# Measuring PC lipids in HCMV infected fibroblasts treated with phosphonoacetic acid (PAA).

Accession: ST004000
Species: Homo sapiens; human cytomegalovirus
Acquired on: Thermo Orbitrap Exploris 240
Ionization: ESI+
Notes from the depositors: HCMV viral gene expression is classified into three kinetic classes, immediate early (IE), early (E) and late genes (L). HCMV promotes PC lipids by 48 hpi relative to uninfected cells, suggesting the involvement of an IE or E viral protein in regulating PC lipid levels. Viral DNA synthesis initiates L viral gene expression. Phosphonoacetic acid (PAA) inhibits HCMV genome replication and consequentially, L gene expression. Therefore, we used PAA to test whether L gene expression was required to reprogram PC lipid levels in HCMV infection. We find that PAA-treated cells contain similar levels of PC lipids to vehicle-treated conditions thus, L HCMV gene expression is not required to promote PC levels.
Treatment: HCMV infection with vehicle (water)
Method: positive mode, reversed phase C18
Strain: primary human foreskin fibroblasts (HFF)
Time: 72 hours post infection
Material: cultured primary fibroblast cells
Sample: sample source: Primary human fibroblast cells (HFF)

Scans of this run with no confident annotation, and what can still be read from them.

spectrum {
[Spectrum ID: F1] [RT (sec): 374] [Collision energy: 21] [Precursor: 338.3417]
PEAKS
(57.0700,92) <C4H9+>
(69.0700,73) <C5H9+>
(83.0857,91) <C6H11+>
(95.0856,76) <C7H11+>
(97.1013,104) <C7H13+>
(109.1013,55) <C8H13+>
(111.1171,81) <C8H15+>
(139.1118,62) <C9H15O+>
(256.2635,551) <C16H34NO+>
(303.3047,179) <C22H39+>
(321.3149,330) <C22H41O+>
(338.3417,10000) <C22H44NO+ (precursor)>
}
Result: Ion C22H44NO+, likely [M+H]+ of C22H43NO; structure open. Confidence 0.92.

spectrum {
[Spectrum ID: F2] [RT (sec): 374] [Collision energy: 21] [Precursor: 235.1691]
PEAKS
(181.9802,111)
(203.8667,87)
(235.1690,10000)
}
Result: Best ion formula, uncertain: C15H23O2+. This scan alone may not settle the call.

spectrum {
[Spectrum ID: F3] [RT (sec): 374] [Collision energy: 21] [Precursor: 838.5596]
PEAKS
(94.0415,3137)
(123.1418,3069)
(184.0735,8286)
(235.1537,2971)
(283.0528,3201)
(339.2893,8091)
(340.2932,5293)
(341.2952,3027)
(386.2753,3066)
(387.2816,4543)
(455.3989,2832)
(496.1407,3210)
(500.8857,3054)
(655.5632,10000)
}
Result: Best ion formula, uncertain: C46H81NO10P+.

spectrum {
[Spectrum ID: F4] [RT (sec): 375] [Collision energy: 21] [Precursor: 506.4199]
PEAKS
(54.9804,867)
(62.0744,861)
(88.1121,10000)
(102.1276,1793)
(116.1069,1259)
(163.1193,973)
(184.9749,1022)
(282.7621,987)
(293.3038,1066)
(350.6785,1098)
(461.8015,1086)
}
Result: Tentative formulas, best first: C31H56NO4+, score 0.48. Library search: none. The spectrum may be mixed.

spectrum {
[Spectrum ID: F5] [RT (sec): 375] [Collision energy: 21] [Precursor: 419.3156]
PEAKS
(57.0700,3315) <C4H9+>
(71.0855,10000) <C5H11+>
(72.0889,2258)
(85.1013,4341) <C6H13+>
(86.1044,1136)
(149.0234,2800) <C8H5O3+>
(171.1375,1396) <C10H19O2+>
}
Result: Ion C26H43O4+, likely [M+H]+ of C26H42O4; structure open. Class: Benzene and substituted derivatives. Confidence 0.95.
Chance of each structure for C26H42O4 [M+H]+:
- Diisononyl phthalate, CC(C)CCCCCCOC(=O)c1ccccc1C(=O)OCCCCCCC(C)C, p=0.30
- Bis(3,5,5-trimethylhexyl) phthalate, CC(CCOC(=O)c1ccccc1C(=O)OCCC(C)CC(C)(C)C)CC(C)(C)C, p=0.05
- bis(2,4-dimethylheptyl) benzene-1,2-dicarboxylate, CCCC(C)CC(C)COC(=O)c1ccccc1C(=O)OCC(C)CC(C)CCC, p=0.03
- something else, p=0.62

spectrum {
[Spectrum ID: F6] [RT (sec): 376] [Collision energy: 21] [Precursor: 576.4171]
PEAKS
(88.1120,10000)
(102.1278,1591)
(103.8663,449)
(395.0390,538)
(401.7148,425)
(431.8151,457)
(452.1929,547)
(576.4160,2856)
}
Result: Tentative formulas, best first: C34H59NO4P+, score 0.17. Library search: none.

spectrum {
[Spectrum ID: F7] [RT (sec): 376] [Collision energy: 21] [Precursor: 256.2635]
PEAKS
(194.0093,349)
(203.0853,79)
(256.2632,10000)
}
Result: Ion formula C16H34NO+; adduct and structure open. This scan alone may not settle the call.

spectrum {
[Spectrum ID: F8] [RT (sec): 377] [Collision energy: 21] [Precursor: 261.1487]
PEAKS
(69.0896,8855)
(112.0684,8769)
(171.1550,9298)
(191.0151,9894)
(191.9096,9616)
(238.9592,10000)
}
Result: Best ion formula, uncertain: C16H21O3+. This scan alone may not settle the call.
